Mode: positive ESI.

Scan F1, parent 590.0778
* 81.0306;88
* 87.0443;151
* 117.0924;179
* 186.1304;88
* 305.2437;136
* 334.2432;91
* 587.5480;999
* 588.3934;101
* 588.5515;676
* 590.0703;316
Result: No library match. No formula scored well. Fragments with one fitting formula: 87.0443 C4H7O2+. RT = 549 s

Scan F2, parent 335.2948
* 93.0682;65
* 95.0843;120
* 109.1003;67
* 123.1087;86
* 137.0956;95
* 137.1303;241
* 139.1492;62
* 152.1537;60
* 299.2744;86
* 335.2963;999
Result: Assigned ions: 299.2744 C22H35+, 137.0956 C9H13O+, 109.1003 C8H13+. The ion is C22H39O2+. RT = 481 s

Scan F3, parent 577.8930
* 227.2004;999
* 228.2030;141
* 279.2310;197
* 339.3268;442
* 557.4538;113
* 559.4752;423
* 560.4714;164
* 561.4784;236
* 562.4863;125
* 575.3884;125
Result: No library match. No formula scored well. RT = 519 s

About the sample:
Source: Homo sapiens
Acquired on: maXis impact HD
Sample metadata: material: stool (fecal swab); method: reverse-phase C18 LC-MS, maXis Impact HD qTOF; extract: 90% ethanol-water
Dataset: American Gut Phase 1 - Metabolomics
